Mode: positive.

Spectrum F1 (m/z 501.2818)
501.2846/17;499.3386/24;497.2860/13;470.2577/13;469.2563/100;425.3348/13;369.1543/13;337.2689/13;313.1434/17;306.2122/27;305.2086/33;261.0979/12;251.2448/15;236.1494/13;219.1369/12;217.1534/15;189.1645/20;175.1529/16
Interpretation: Ion formula probably C27H42NaO7+. RT 6.7 min.

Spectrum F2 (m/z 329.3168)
313.2232/10;292.1515/5;269.2687/20;268.2628/100 (C17H34NO+ (C2H7NO lost));242.0061/4;211.2094/6;193.1188/5;180.1819/5
Interpretation: Composition C19H41N2O2+; not identified further. This scan alone may not settle the call. Estimated probability 0.96. RT 6.0 min.
Ranked candidates for C19H40N2O2 [M+H]+: N,N-dimethyl-3-(tetradecanoylamino)propan-1-amine oxide, CCCCCCCCCCCCCC(=O)NCCC[N+](C)(C)[O-] (28%); none of these (72%)

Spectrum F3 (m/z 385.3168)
385.3161/100 (C20H41N4O3+ precursor);383.3008/5;369.2953/4;368.2906/29 (C20H38N3O3+ (NH3 lost));331.1367/3;327.2754/5 (C17H35N4O2+ (C3H6O lost));326.2666/46;325.2850/10 (C19H37N2O2+ (CH4N2O lost));324.2565/3;322.2834/4;308.2751/3;307.2721/3;282.2765/9;275.0627/3;228.2305/10;209.1884/3;175.1175/8;175.0162/4
Interpretation: Tentatively C14:0 N-Acyl Arginine, CCCCCCCCCCCCCC(=O)NC(CCCN=C(N)N)C(=O)O or a related isomer (C20H40N4O3, [M+H]+). Likely class: Carboxylic acids and derivatives. Estimated probability 0.54. RT 5.8 min.

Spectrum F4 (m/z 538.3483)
481.2014/16;454.9329/5;442.4900/4;421.2384/5;421.1758/10;385.1407/5;245.1583/5;211.1135/5;185.0779/17;184.0728/100 (C5H15NO4P+)
Interpretation: Ion C26H53NO8P+, likely [M+H]+ of C26H52NO8P; structure open. Likely class: Glycerophospholipids. Estimated probability 0.79. RT 5.5 min.

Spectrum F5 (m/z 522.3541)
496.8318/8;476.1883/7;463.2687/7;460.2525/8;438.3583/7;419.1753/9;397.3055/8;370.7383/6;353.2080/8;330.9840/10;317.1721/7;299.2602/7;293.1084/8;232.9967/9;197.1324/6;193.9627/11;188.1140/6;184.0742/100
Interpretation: Ion formula probably C26H53NO7P+. RT 6.6 min.

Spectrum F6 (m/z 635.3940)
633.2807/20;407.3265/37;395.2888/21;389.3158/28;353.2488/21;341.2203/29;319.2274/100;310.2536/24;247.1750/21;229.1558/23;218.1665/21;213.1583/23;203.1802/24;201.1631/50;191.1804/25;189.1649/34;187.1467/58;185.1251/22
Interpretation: Composition C39H55O7+; not identified further. This scan alone may not settle the call. Much of the strong signal is not assigned to this ion. RT 6.5 min.

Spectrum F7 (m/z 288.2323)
288.2337/30 (C19H30NO+ precursor);254.9658/12;246.1804/16;229.1694/16;218.1693/9;215.1810/8;206.1481/10;195.0952/13;190.1326/11;189.1637/6 (C14H21+ (C5H9NO lost));189.1264/100 (C13H17O+ (C6H13N lost));188.1476/10;187.1475/9 (C14H19+ (C5H11NO lost));186.1366/11;181.1208/15;173.1325/15 (C13H17+ (C6H13NO lost))
Interpretation: Ion formula probably C19H30NO+. Estimated probability 0.68. RT 6.6 min.

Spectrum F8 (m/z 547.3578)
532.3234/12;466.3058/13;453.1122/12;417.2727/16 (C24H37N2O4+ (C3H14O5 lost));368.1978/16;293.1540/12 (C20H21O2+);272.1874/24 (C17H24N2O+•);272.1379/14;270.2191/15;269.1790/13;258.1703/38 (C13H24NO4+);255.1827/15;254.9381/15;254.1742/100 (C14H24NO3+);240.1598/31 (C13H22NO3+);230.1725/62;219.1115/13;194.1539/22 (C12H20NO+)
Interpretation: Ion C27H51N2O9+, likely [M+H]+ of C27H50N2O9; structure open. Another ion of the same compound would help confirm this. Estimated probability 0.80. RT 6.1 min.

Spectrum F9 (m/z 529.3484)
527.3577/11;471.3359/9;326.1914/8;291.2760/10;272.1861/29 (C14H26NO4+);268.0939/9;259.1708/14;258.1761/18;255.1793/13;254.1776/100 (C17H22N2+•);240.1602/90 (C13H22NO3+);237.1315/8;227.1825/10;226.1696/10;212.1642/28 (C12H22NO2+);205.1911/9 (C10H25N2O2+);205.1559/9;204.1799/9
Interpretation: Ion formula probably C27H49N2O8+. Estimated probability 0.88. RT 6.6 min.
Ranked candidates for C27H48N2O8 [M+H]+: serratamolide D, CCCCCCCCC1CC(O)=NC(CO)C(=O)OC(CCCCCCC)CC(O)=NC(CO)C(=O)O1 (20%); none of these (80%)

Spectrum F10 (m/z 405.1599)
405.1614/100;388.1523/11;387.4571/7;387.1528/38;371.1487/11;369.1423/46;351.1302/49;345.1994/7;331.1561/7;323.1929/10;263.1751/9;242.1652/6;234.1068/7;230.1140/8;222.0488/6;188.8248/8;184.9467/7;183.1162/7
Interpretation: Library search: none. Tentative formulas, best first: C21H23F2N2O4+ 0.89. The first would be C21H22F2N2O4 as [M+H]+. If C21H23F2N2O4+: fragment formulas: 387.1528 C21H21F2N2O3+, 369.1423 C21H19F2N2O2+, 351.1302 C21H17F2N2O+, 183.1162 C14H15+. RT 6.3 min.

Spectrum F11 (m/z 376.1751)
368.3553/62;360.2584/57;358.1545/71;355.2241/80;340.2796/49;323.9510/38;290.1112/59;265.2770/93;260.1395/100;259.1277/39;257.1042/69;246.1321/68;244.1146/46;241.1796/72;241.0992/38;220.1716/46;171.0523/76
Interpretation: Ion formula probably C20H26NO6+. Another ion of the same compound would help confirm this. RT 6.1 min.

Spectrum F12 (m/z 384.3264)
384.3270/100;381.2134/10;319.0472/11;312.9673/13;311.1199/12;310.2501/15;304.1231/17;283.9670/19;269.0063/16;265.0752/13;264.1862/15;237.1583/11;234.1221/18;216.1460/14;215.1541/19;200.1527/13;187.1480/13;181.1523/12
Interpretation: Ion formula probably C26H42NO+. This scan alone may not settle the call. Much of the strong signal is not assigned to this ion. RT 5.6 min.

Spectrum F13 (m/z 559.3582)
559.3631/17 (C28H51N2O9+ precursor);557.3886/12;541.3816/10;454.3284/13 (C26H46O6+•);383.3464/10;285.2003/14;284.1877/74 (C18H24N2O+•);266.1714/41;263.1163/10;258.1689/100 (C13H24NO4+);241.1629/16;240.1583/46 (C13H22NO3+);239.1832/10;238.1803/30 (C14H24NO2+);230.1751/12 (C12H24NO3+);219.0964/10 (C8H15N2O5+);198.1587/10;197.1559/10
Interpretation: Ion formula probably C28H51N2O9+. Estimated probability 0.81. RT 6.1 min.

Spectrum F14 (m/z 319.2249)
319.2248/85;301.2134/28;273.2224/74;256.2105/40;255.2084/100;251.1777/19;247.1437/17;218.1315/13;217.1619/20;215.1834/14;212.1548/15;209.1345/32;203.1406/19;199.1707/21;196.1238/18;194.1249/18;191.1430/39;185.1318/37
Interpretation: Composition C20H31O3+; not identified further. This scan alone may not settle the call. RT 6.6 min.

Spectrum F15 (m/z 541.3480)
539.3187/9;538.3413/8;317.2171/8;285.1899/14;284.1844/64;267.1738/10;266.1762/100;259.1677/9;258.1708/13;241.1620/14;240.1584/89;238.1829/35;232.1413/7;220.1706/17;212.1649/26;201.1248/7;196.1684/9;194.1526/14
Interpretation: Ion C28H49N2O8+, likely [M+H]+ of C28H48N2O8; structure open. RT 6.8 min.

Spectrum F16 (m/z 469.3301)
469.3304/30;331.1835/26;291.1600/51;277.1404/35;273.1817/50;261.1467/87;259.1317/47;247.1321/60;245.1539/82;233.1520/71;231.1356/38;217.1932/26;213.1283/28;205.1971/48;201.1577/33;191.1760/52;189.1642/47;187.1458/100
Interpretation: Ion formula probably C30H45O4+. RT 5.5 min.

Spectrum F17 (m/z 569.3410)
569.3389/100 (C27H50N2NaO9+ precursor);567.4108/4;552.3257/6;551.3258/10;530.3111/4;450.2012/4;423.2118/6;335.0297/4;334.1778/5;318.1158/5 (C11H21NNaO8+);299.1648/5;298.1609/73 (C13H25NNaO5+);295.1701/12;294.1663/64 (C14H25NNaO4+);267.1131/4;245.1195/4;227.2130/4;203.1086/5
Interpretation: Ion C27H50N2NaO9+, likely [M+Na]+ of C27H50N2O9; structure open. Estimated probability 0.81. RT 6.1 min.

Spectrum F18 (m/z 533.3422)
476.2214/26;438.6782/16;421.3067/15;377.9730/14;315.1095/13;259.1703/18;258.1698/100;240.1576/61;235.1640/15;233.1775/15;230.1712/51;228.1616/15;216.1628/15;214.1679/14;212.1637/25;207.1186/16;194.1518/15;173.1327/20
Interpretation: Ion formula probably C26H49N2O9+. RT 5.8 min.

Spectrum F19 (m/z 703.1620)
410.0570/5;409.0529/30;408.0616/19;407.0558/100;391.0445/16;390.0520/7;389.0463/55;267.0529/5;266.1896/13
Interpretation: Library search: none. Tentative formulas, best first: C28H35N2O17S+ 0.12. RT 6.1 min.

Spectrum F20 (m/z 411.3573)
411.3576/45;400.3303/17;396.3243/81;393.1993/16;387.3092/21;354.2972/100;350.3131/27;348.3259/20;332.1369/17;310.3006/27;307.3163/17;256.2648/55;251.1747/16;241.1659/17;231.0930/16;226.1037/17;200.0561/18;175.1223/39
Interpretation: Ion formula probably C24H47N2O3+. This scan alone may not settle the call. Much of the strong signal is not assigned to this ion. RT 6.5 min.

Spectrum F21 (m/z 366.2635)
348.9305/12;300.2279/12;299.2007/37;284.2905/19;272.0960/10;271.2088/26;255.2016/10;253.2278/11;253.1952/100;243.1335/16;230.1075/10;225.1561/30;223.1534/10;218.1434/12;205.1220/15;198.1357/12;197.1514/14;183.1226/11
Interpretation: Composition C21H36NO4+; not identified further. Much of the strong signal is not assigned to this ion. RT 6.4 min.

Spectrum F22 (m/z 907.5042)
597.3461/45 (C28H53O13+);591.3240/23 (C25H51O15+);533.3629/31 (C35H49O4+);469.3372/34 (C23H49O9+);451.3270/100 (C23H47O8+);434.3204/43;433.3145/65 (C23H45O7+);422.3156/46 (C29H42O2+•);421.3174/95 (C22H45O7+);405.3188/38 (C22H45O6+);403.3033/51 (C22H43O6+);255.1675/22;246.1534/26;245.1520/65;243.1754/26;215.1768/24;199.1474/29 (C15H19+);184.0694/28
Interpretation: Ion C48H75O16+, likely [M+H]+ of C48H74O16; structure open. Likely class: Prenol lipids. Estimated probability 0.74. RT 6.0 min.

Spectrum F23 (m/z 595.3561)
595.3560/100 (C29H52N2NaO9+ precursor);577.3436/18 (C29H50N2NaO8+ (H2O lost));465.1636/5;377.3281/5;353.2191/5 (C19H31NO5+•);345.1535/5 (C16H25O8+);335.1488/5;325.1763/5;324.1757/34 (C24H22N+);320.1838/23;314.2096/6 (C18H29NNaO2+);306.1672/8 (C15H25NNaO4+);299.1635/10 (C19H23O3+);298.1571/14;295.1731/7;294.1671/49 (C14H25NNaO4+);265.1960/6 (C20H25+);243.1687/5 (C10H24N2NaO3+)
Interpretation: Ion formula probably C29H52N2NaO9+. Estimated probability 0.54. RT 6.5 min.
Ranked candidates for C29H52N2O9 [M+Na]+: CCCCCCC=CCC(CC(=O)NC(CO)C(=O)OC)OC(=O)C(CO)NC(=O)CC(O)CCCCCCC (13%); none of these (87%)

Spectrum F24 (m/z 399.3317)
399.3321/100;383.3093/10;382.3057/43 (C21H40N3O3+ (NH3 lost));381.3173/12;352.1975/4;345.1595/4;341.2914/10;340.2861/39;339.3014/8 (C20H39N2O2+ (CH4N2O lost));330.1501/4;296.2921/4;247.1379/3;242.2462/13;225.2219/5 (C15H29O+ (C6H14N4O2 lost));225.1623/5;217.0992/4;176.1454/5;175.1195/15 (C6H15N4O2+)
Interpretation: Ion formula probably C21H43N4O3+. Estimated probability 0.54. RT 6.1 min.

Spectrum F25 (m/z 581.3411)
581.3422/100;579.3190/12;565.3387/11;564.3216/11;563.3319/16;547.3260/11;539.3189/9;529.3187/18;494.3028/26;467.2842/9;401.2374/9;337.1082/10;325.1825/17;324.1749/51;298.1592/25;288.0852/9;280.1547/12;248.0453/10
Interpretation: Ion formula probably C28H50N2NaO9+. This scan alone may not settle the call. RT 6.1 min.

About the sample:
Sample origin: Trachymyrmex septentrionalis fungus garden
MS platform: maXis
Method: C18 reversed phase, ESI, maXis Q-TOF
Material: fungus garden
Extract: dichloromethane/methanol
Dataset: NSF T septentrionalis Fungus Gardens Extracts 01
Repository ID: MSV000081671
